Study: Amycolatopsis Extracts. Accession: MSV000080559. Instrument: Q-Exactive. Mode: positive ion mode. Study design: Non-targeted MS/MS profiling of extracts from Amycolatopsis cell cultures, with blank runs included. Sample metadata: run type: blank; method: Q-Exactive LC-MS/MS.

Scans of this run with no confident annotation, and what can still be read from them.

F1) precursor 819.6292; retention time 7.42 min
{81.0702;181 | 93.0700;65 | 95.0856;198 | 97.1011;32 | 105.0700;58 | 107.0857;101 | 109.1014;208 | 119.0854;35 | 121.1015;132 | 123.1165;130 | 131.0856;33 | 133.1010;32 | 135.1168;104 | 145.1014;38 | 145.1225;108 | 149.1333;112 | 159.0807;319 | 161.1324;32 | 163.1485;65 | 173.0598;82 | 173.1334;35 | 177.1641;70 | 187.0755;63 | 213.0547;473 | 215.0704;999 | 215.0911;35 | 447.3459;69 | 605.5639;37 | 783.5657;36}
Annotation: Best ion formula, uncertain: C56H83O4+. (p = 0.56).
Peaks: m/z 81.0702 C6H9+; m/z 93.0700 C7H9+; m/z 95.0856 C7H11+; m/z 105.0700 C8H9+; m/z 107.0857 C8H11+; m/z 109.1014 C8H13+; m/z 121.1015 C9H13+; m/z 123.1165 C9H15+; m/z 135.1168 C10H15+; m/z 145.1225 C8H17O2+; m/z 149.1333 C11H17+; m/z 159.0807 C11H11O+; m/z 163.1485 C12H19+; m/z 173.0598 C11H9O2+; m/z 177.1641 C13H21+; m/z 187.0755 C12H11O2+; m/z 213.0547 C13H9O3+; m/z 215.0704 C13H11O3+; m/z 447.3459 C28H47O4+

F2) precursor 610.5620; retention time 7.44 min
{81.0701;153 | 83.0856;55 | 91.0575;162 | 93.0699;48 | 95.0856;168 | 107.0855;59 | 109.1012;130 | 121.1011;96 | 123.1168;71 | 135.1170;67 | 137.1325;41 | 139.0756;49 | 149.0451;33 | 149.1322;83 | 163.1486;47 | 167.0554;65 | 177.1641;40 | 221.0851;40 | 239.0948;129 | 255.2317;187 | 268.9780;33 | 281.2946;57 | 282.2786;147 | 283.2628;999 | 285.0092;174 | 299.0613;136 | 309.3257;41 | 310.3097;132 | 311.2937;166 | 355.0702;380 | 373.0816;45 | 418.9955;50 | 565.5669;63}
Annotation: By mass alone: 149.1322 C11H17+, 135.1170 C10H15+, 123.1168 C9H15+, 121.1011 C9H13+, 109.1012 C8H13+, 107.0855 C8H11+, 95.0856 C7H11+, 83.0856 C6H11+, 81.0701 C6H9+. No confident formula. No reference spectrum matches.

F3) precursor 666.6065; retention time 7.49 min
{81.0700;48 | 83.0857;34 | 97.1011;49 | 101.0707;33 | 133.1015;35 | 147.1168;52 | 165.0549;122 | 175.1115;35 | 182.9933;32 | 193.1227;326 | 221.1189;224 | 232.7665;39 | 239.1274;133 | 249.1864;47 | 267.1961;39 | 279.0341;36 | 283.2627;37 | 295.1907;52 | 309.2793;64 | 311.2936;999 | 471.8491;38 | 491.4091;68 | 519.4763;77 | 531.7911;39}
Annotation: C41H80NO5+; most likely C41H76O5 as [M+NH4]+. No structure assigned. (p = 0.77).
Peaks: m/z 81.0700 C6H9+; m/z 97.1011 C7H13+; m/z 147.1168 C11H15+; m/z 165.0549 C9H9O3+; m/z 193.1227 C12H17O2+; m/z 221.1189 C13H17O3+; m/z 239.1274 C13H19O4+; m/z 249.1864 C16H25O2+; m/z 295.1907 C17H27O4+; m/z 309.2793 C20H37O2+; m/z 311.2936 C20H39O2+; m/z 519.4763 C34H63O3+ (C7H17NO2 lost)

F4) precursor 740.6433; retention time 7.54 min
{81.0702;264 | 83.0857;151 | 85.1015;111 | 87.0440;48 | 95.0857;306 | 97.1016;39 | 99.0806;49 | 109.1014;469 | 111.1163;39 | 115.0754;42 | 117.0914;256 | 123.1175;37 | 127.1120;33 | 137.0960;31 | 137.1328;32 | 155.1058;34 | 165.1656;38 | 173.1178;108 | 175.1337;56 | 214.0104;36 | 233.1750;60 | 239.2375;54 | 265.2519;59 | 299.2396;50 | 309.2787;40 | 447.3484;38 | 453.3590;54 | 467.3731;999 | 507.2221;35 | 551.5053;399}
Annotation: Best ion formula, uncertain: C44H86NO7+.
Peaks: m/z 81.0702 C6H9+; m/z 83.0857 C6H11+; m/z 85.1015 C6H13+; m/z 87.0440 C4H7O2+; m/z 95.0857 C7H11+; m/z 99.0806 C6H11O+; m/z 109.1014 C8H13+; m/z 115.0754 C6H11O2+; m/z 117.0914 C6H13O2+; m/z 173.1178 C9H17O3+; m/z 175.1337 C9H19O3+; m/z 233.1750 C12H25O4+; m/z 239.2375 C16H31O+; m/z 265.2519 C18H33O+; m/z 453.3590 C27H49O5+; m/z 467.3731 C28H51O5+; m/z 551.5053 C35H67O4+ (C9H19NO3 lost)

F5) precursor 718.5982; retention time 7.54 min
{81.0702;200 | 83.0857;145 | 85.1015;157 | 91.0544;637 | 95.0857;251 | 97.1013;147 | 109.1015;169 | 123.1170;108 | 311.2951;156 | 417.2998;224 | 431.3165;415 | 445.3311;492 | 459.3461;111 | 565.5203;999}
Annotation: Tentatively (2-hexadecanoyloxy-3-octadecanoyloxypropyl) benzoate, CCCCCCCCCCCCCCCCCC(=O)OCC(COC(=O)c1ccccc1)OC(=O)CCCCCCCCCCCCCCC or a related isomer (C44H76O6, [M+NH4]+). (p = 0.51).
Peaks: m/z 81.0702 C6H9+; m/z 83.0857 C6H11+; m/z 85.1015 C6H13+; m/z 91.0544 C7H7+; m/z 95.0857 C7H11+; m/z 97.1013 C7H13+; m/z 109.1015 C8H13+; m/z 123.1170 C9H15+; m/z 311.2951 C20H39O2+; m/z 417.2998 C26H41O4+; m/z 431.3165 C27H43O4+; m/z 445.3311 C28H45O4+; m/z 459.3461 C29H47O4+; m/z 565.5203 C36H69O4+ (C8H11NO2 lost)

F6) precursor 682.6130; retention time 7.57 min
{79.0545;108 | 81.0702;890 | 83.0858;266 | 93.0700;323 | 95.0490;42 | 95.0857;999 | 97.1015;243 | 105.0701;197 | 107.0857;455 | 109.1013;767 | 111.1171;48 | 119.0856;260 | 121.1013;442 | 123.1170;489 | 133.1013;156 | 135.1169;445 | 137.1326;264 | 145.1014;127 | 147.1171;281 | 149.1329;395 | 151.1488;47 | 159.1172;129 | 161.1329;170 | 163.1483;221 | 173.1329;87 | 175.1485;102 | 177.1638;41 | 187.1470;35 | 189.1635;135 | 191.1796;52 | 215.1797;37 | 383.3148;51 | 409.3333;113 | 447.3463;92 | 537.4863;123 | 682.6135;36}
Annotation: Tentative formulas, best first: C45H80NO3+ (100% of fragment height). If right, neutral C45H76O3, [M+NH4]+. Under C45H80NO3+: fragment formulas: 191.1796 C14H23+, 189.1635 C14H21+, 177.1638 C13H21+, 175.1485 C13H19+, 173.1329 C13H17+, 163.1483 C12H19+, 161.1329 C12H17+, 159.1172 C12H15+, 151.1488 C11H19+, 149.1329 C11H17+, 147.1171 C11H15+, 145.1014 C11H13+, 137.1326 C10H17+, 135.1169 C10H15+, 133.1013 C10H13+, 123.1170 C9H15+, 121.1013 C9H13+, 119.0856 C9H11+, 111.1171 C8H15+, 109.1013 C8H13+, 107.0857 C8H11+, 105.0701 C8H9+, 97.1015 C7H13+, 95.0857 C7H11+, 95.0490 C6H7O+, 93.0700 C7H9+, 83.0858 C6H11+, 81.0702 C6H9+, 79.0545 C6H7+. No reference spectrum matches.

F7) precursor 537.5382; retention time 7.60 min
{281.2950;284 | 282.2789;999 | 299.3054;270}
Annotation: Likely N-[2-(hexadecanoylamino)ethyl]hexadecanamide, CCCCCCCCCCCCCCCC(=O)NCCNC(=O)CCCCCCCCCCCCCCC or a close isomer (C34H68N2O2, [M+H]+). (p = 0.73).
Peaks: m/z 281.2950 C18H37N2+; m/z 282.2789 C18H36NO+; m/z 299.3054 C18H39N2O+
Possible structures for C34H68N2O2 [M+H]+ (probability): N-[2-(hexadecanoylamino)ethyl]hexadecanamide, CCCCCCCCCCCCCCCC(=O)NCCNC(=O)CCCCCCCCCCCCCCC 0.73; 2-hexyl-N-[2-(2-hexyldecanoylamino)ethyl]decanamide, CCCCCCCCC(CCCCCC)C(=O)NCCNC(=O)C(CCCCCC)CCCCCCCC 0.04; other 0.23

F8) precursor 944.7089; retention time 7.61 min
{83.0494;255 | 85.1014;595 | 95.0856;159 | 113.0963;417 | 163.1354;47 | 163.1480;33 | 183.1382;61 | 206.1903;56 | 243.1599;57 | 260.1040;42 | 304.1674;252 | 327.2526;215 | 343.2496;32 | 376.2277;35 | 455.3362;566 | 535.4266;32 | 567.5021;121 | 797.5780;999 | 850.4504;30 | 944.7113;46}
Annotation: Best ion formula, uncertain: C52H98NO13+. (p = 0.61).
Peaks: m/z 83.0494 C5H7O+; m/z 85.1014 C6H13+; m/z 95.0856 C7H11+; m/z 113.0963 C7H13O+; m/z 183.1382 C11H19O2+; m/z 206.1903 C14H24N+; m/z 243.1599 C13H23O4+; m/z 304.1674 C18H24O4+•; m/z 327.2526 C19H35O4+; m/z 455.3362 C26H47O6+; m/z 567.5021 C35H67O5+; m/z 797.5780 C45H81O11+ (C7H17NO2 lost); m/z 944.7113 C52H98NO13+ precursor
Possible structures for C52H94O13 [M+NH4]+ (probability): CCCCCCC(=O)OCC(COCC(COC(=O)CCCCCC)(COC(=O)CCCCCC)COC(=O)CCCCCC)(COC(=O)CCCCCC)COC(=O)CCCCCC 0.13; other 0.87

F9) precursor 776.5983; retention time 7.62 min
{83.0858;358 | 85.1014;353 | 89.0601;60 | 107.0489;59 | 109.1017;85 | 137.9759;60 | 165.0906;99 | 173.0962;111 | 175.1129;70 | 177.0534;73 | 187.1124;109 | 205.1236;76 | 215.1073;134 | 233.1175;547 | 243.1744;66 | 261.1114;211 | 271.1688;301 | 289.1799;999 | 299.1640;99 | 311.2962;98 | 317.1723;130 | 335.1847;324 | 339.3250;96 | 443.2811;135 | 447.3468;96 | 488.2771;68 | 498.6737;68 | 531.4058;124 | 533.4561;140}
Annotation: By mass alone: 109.1017 C8H13+, 89.0601 C4H9O2+, 85.1014 C6H13+, 83.0858 C6H11+. No confident formula. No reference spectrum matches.

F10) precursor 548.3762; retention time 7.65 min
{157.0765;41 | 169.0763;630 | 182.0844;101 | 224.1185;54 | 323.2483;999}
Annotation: Best ion formula, uncertain: C36H46N5+. (p = 0.75).
Peaks: m/z 157.0765 C10H9N2+; m/z 169.0763 C11H9N2+; m/z 182.0844 C12H10N2+•; m/z 224.1185 C14H14N3+; m/z 323.2483 C22H31N2+

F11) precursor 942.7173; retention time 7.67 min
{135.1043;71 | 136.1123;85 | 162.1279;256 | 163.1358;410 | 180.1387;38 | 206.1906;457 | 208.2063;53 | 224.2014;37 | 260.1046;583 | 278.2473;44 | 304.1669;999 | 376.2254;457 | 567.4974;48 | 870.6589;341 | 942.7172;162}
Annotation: By mass alone: 162.1279 C11H16N+, 136.1123 C9H14N+. No confident formula. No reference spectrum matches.

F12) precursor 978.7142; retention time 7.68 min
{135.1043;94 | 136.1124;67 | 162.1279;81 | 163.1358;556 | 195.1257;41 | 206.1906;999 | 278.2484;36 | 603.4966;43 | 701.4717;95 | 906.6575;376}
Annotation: By mass alone: 162.1279 C11H16N+, 136.1124 C9H14N+. No confident formula. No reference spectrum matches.

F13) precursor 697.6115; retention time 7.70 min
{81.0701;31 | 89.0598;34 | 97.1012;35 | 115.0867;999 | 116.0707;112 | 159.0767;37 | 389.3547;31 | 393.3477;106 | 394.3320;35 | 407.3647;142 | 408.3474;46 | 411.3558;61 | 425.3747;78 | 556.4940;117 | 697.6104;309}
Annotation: C41H81N2O6+; most likely C41H80N2O6 as [M+H]+. No structure assigned. (p = 0.82).
Peaks: m/z 115.0867 C5H11N2O+; m/z 116.0707 C5H10NO2+; m/z 393.3477 C24H45N2O2+; m/z 407.3647 C25H47N2O2+; m/z 408.3474 C25H46NO3+; m/z 411.3558 C24H47N2O3+; m/z 425.3747 C25H49N2O3+; m/z 556.4940 C33H66NO5+ (C8H15NO lost); m/z 697.6104 C41H81N2O6+ precursor
Possible structures for C41H80N2O6 [M+H]+ (probability): CCCCCCCCCCCCCCCC(O)CC(=O)OC(CCCCCCCCCCCCCCC)CC(=O)NC(CCCN)C(=O)O 0.31; CCCCCCCCCCCCCCCCCCCCCCCCCC(=O)NC(CNC1CC=CCC(O)C(O)C1O)C(O)CC(O)CC 0.05; CCCCCCCCCCCCCCCCCCCCCCCCCC(=O)NC(CNC1CCC=CC(O)C(O)C1O)C(O)CC(O)CC 0.03; other 0.61

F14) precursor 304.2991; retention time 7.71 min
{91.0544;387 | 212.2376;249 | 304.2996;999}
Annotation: [M]+ of C21H38N: Benzododecinium, CCCCCCCCCCCC[N+](C)(C)Cc1ccccc1, or an isomer much like it. (p = 0.96).
Peaks: m/z 91.0544 C7H7+; m/z 212.2376 C14H30N+ (C7H8 lost); m/z 304.2996 C21H38N+ precursor
Possible structures for C21H38N [M]+ (probability): Benzododecinium, CCCCCCCCCCCC[N+](C)(C)Cc1ccccc1 0.48; other 0.52

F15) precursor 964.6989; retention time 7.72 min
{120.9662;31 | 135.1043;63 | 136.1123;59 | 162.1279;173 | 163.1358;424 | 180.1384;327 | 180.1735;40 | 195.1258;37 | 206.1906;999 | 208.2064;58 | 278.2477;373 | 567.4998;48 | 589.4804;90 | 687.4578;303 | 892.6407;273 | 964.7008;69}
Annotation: By mass alone: 162.1279 C11H16N+, 136.1123 C9H14N+. No confident formula. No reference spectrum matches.

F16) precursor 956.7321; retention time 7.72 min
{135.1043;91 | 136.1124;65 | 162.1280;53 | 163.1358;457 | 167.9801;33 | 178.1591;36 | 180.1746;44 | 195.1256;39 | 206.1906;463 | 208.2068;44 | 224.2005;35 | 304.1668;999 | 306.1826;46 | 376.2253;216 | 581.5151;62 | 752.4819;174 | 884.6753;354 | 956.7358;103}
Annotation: By mass alone: 162.1280 C11H16N+, 136.1124 C9H14N+. No confident formula. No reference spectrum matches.
